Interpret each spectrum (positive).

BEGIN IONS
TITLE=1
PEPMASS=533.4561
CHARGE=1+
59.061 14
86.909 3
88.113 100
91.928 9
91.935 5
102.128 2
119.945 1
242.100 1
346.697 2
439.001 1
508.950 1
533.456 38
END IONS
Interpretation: Composition C32H62NaO4+; not identified further. Another ion of the same compound would help confirm this. Much of the strong signal is not assigned to this ion. RT 11.4 min.

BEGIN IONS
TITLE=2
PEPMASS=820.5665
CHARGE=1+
59.061 2
60.082 4 C3H10N+
86.097 27 C5H12N+
91.929 3
91.934 3
125.000 13 C2H6O4P+
139.016 2
162.956 2
184.074 100
185.075 3
198.090 3
394.251 2
531.033 2
784.583 4
END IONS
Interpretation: Tentative composition C43H83NO11P+. Class: Glycerophospholipids. RT 11.4 min.

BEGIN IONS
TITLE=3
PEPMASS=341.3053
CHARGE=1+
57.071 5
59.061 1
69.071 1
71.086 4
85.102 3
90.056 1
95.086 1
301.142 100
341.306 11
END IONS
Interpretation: Composition C21H41O3+; not identified further. Much of the strong signal is not assigned to this ion. RT 11.4 min.

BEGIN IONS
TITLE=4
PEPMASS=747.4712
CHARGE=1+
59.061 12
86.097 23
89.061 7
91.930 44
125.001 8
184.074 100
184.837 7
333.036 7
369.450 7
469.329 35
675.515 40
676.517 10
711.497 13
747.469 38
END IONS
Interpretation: Mass differences fit HCl to 711.497. Small ions: 89.061 C4H9O2+, 86.097 C5H12N+, 59.061 C2H7N2+. RT 11.5 min.

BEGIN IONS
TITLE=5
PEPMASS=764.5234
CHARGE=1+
59.061 21
67.055 39 C5H7+
69.071 19 C5H9+
81.071 50 C6H9+
91.055 25 C7H7+
91.932 28
95.086 29 C7H11+
102.128 30 C6H16N+
105.071 13 C8H9+
119.086 23 C9H11+
184.074 18
337.275 35 C21H37O3+
623.505 100
624.505 32
END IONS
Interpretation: Composition C43H75NO8P+; not identified further. Class: Glycerophospholipids. RT 11.6 min.

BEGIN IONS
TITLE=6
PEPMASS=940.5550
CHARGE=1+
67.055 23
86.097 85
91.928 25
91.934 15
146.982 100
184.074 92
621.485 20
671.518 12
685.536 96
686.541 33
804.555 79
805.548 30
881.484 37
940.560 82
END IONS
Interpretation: Mass differences fit C3H9N to 881.484. Small ions: 86.097 C5H12N+, 67.055 C5H7+. RT 11.6 min.

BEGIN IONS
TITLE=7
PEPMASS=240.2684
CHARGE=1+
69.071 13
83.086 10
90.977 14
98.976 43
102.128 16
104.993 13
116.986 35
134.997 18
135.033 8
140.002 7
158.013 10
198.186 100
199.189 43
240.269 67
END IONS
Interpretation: Tentative composition C16H34N+. The call may need more than this one scan. Much of the strong signal is not assigned to this ion. RT 11.6 min.

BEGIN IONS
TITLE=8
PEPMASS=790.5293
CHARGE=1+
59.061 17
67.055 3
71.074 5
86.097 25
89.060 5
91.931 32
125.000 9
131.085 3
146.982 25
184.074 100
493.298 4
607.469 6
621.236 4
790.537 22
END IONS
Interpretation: Small ions: 86.097 C5H12N+, 59.061 C2H7N2+. RT 11.6 min.

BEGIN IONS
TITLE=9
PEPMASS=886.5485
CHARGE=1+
71.074 1
86.097 25 C5H12N+
91.932 3
104.107 2
125.000 12
146.982 3
184.074 100
185.076 5
198.089 1
535.278 1
804.549 2
886.551 19
END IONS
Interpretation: Tentative composition C48H82NNaO10P+. Another ion of the same compound would help confirm this. RT 11.6 min.

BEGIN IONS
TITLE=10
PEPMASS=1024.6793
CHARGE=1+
82.066 6 C5H8N+
86.097 2
146.982 5
184.074 12
252.269 11 C17H34N+
264.269 100 C18H34N+
265.273 13
282.280 12 C18H36NO+
502.496 5
503.497 2
520.510 36
521.510 6
844.613 4
1006.668 11 C52H96NO17+
END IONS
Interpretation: Ion C52H98NO18+, likely [M+H]+ of C52H97NO18; structure open. Class: Sphingolipids. RT 11.7 min.
Candidates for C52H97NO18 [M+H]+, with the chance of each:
  CCCCCCCCCCCCCC=CC(O)C(COC1OC(CO)C(OC2OC(CO)C(OC3OC(CO)C(O)C(O)C3O)C(O)C2O)C(O)C1O)NC(=O)CCCCCCCCCCCCCCC 0.30
  iGb3Cer d18:1/16:0, CCCCCCCCCCCCCC=CC(O)C(COC1OC(CO)C(OC2OC(CO)C(O)C(OC3OC(CO)C(O)C(O)C3O)C2O)C(O)C1O)NC(=O)CCCCCCCCCCCCCCC 0.16
  CCCCCCCCCCCCCC=CC(O)C(COC1OC(COC2OC(COC3OC(CO)C(O)C(O)C3O)C(O)C(O)C2O)C(O)C(O)C1O)NC(=O)CCCCCCCCCCCCCCC 0.07
  something else 0.47

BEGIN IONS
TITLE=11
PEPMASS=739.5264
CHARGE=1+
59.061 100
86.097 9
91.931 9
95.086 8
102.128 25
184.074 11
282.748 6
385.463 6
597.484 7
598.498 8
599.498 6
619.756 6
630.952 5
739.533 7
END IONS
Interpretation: Composition C42H76O8P+; not identified further. Another ion of the same compound would help confirm this. Much of the strong signal is not assigned to this ion. RT 11.7 min.

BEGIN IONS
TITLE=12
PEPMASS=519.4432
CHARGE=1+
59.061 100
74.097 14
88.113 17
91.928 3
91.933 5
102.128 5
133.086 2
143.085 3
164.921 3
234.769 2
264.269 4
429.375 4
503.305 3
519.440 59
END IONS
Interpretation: Tentative composition C31H60NaO4+. Another ion of the same compound would help confirm this. Much of the strong signal is not assigned to this ion. RT 11.7 min.

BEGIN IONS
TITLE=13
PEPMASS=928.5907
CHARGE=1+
67.055 4
71.086 5 C5H11+
83.086 3
85.102 4
86.097 23
91.055 5 C7H7+
91.930 3
95.086 5 C7H11+
105.071 4
125.001 4 C2H6O4P+
184.074 100
185.078 3
651.538 51
652.540 20
END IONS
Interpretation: Tentative composition C49H87NO13P+. A better scan would help confirm this. RT 11.7 min.

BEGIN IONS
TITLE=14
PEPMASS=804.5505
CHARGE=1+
67.055 19 C5H7+
71.074 8
81.071 20 C6H9+
86.097 55 C5H12N+
93.071 6 C7H9+
95.086 15 C7H11+
109.102 7 C8H13+
146.982 100 C2H5NaO4P+
184.074 34
599.504 8
621.487 24
622.491 7
745.480 18 C41H71NaO8P+
804.554 66 precursor
END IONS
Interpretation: Ion C44H80NNaO8P+, likely [M+Na]+ of C44H80NO8P; structure open. RT 11.7 min.

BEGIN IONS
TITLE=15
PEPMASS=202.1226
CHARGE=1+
102.092 1
145.088 1
173.084 1
174.092 40 C11H12NO+
175.095 3
202.123 100 precursor
END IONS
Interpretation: [M+H]+ of C13H15NO; best candidate, uncertain: 6-ethoxy-2,4-dimethylquinoline, CCOc1ccc2nc(C)cc(C)c2c1. Class: Quinolines and derivatives. RT 11.7 min.
Candidates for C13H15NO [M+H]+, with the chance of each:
  6-ethoxy-2,4-dimethylquinoline, CCOc1ccc2nc(C)cc(C)c2c1 0.67
  something else 0.33

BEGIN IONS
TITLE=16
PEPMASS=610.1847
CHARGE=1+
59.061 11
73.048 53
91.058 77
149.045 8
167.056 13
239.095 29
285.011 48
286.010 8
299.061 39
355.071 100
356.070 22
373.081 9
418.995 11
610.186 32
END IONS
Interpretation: Reads as siloxane background ion. RT 11.7 min.

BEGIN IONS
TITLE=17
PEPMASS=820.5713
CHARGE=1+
59.061 3
60.082 2
86.097 24 C5H12N+
91.929 2
125.000 11 C2H6O4P+
184.074 100
185.078 3
303.230 2
309.880 2
364.756 2
556.912 2
650.638 2
761.462 2
820.562 20
END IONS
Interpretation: Tentative composition C43H83NO11P+. RT 11.8 min.

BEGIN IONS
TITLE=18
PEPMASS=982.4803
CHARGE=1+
83.086 2
86.097 26 C5H12N+
91.931 3
125.000 14
146.982 3
184.074 100
185.076 2
186.080 2
198.090 4
321.384 2
346.320 2
646.297 2
982.486 19 precursor
END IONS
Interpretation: Tentative composition C49H79KNNaO13P+. Another ion of the same compound would help confirm this. RT 11.8 min.

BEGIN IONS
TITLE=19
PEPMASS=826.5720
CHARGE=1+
60.082 4 C3H10N+
71.074 1
86.097 19 C5H12N+
91.932 1
104.108 1
125.000 10 C2H6O4P+
184.074 100
185.077 3
826.573 12 precursor
END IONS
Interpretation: Tentative composition C49H81NO7P+. Another ion of the same compound would help confirm this. RT 11.9 min.

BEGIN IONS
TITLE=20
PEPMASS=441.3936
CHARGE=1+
57.071 56 C4H9+
59.061 100
71.086 68 C5H11+
85.102 28 C6H13+
87.045 5 C4H7O2+
88.113 9
91.931 9
101.060 45 C5H9O2+
111.045 54 C6H7O2+
129.055 45 C6H9O3+
147.066 41 C6H11O4+
181.079 5
241.180 6 C14H25O3+
311.258 9 C19H35O3+
END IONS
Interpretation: Ion C27H53O4+, likely [M+H]+ of C27H52O4; structure open. Class: Fatty Acyls. RT 11.9 min.
Candidates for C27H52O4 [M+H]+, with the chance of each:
  CCCCCCCCCCCCCOC(=O)CCCCC(=O)OCCCCCCCC (in silico) 0.14
  something else 0.86

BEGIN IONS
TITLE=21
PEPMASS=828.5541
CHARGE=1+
71.074 7
71.086 6 C5H11+
81.071 7 C6H9+
86.097 51 C5H12N+
91.055 7 C7H7+
95.086 7 C7H11+
125.000 11
146.982 55 C2H5NaO4P+
184.074 100
185.077 6
645.486 24
646.489 6
769.479 19 C43H71NaO8P+
828.554 55 precursor
END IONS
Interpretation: Tentative composition C46H80NNaO8P+. Class: Glycerophospholipids. RT 12.0 min.

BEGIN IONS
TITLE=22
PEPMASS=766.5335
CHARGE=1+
67.055 12 C5H7+
69.070 11 C5H9+
81.071 18 C6H9+
86.097 57 C5H12N+
91.928 9
91.934 12
95.086 15 C7H11+
125.000 14
146.982 98 C2H5NaO4P+
184.074 100
561.491 11
583.468 17
707.466 19 C38H69NaO8P+
766.537 69 precursor
END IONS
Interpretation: Tentative composition C41H78NNaO8P+. Class: Glycerophospholipids. RT 12.0 min.

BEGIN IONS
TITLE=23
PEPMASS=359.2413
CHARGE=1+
57.071 3 C4H9+
71.086 10 C5H11+
87.904 2
91.930 3
95.086 3 C7H11+
109.102 2 C8H13+
120.836 2
306.221 2
341.304 4
359.241 100 precursor
END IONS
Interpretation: Ion C17H36NaO6+, likely [M+Na]+ of C17H36O6; structure open. Another ion of the same compound would help confirm this. RT 12.0 min.

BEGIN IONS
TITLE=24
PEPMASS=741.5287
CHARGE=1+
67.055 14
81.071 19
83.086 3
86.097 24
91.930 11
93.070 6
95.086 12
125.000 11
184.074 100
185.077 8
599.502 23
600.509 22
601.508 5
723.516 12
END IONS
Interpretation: Tentative composition C41H75NO8P+. The selected precursor is its M+1 isotope peak. RT 12.0 min.

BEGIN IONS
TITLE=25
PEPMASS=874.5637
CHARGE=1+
71.073 2
81.071 3
86.097 35 C5H12N+
91.931 12
95.086 3
125.000 7
146.982 23 C2H5NaO4P+
184.074 100
655.530 19
656.531 9
779.526 4
838.601 16
839.595 5
874.555 13 precursor
END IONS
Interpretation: Tentative composition C47H82NNaO10P+. Another ion of the same compound would help confirm this. RT 12.1 min.

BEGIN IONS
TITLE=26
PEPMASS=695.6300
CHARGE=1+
59.061 98 C2H7N2+
60.082 7 C3H10N+
69.071 7 C5H9+
81.070 7 C6H9+
88.113 13 C5H14N+
91.929 8
144.102 17 C7H14NO2+
162.113 8 C7H16NO3+
231.804 6
306.317 8 C21H40N+
332.077 7
443.459 6 C27H59N2O2+
626.599 6
695.631 100 precursor
END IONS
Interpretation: Tentative composition C42H83N2O5+. A better scan would help confirm this. RT 12.1 min.

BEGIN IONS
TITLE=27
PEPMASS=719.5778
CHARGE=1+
60.082 3
86.097 16 C5H12N+
91.931 6
104.107 3
125.000 10
139.016 3
184.074 100
185.078 4
198.090 7 C6H17NO4P+
199.093 1
719.569 13 precursor
END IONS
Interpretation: Ion C39H80N2O7P+, likely [M+H]+ of C39H79N2O7P; structure open. RT 12.1 min.

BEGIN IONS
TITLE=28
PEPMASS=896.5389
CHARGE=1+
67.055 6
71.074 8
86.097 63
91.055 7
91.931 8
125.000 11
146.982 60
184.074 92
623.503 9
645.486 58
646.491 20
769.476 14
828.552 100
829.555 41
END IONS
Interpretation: Small ions: 91.055 C7H7+, 86.097 C5H12N+, 67.055 C5H7+. RT 12.1 min.

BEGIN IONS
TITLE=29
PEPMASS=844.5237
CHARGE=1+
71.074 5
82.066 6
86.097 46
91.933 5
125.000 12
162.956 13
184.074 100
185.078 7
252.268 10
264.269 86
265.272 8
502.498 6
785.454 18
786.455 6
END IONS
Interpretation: Mass differences fit C3H9N to 785.454. Small ions: 86.097 C5H12N+, 82.066 C5H8N+. RT 12.1 min.

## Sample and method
Species: Homo sapiens
Acquired on: Q-Exactive
Study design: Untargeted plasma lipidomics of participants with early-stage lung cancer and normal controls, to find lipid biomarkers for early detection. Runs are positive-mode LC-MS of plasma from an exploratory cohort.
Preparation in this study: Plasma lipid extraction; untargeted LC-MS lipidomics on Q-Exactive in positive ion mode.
Material: plasma
Method: positive mode LC-MS, Q-Exactive
Clinical group: normal control
Data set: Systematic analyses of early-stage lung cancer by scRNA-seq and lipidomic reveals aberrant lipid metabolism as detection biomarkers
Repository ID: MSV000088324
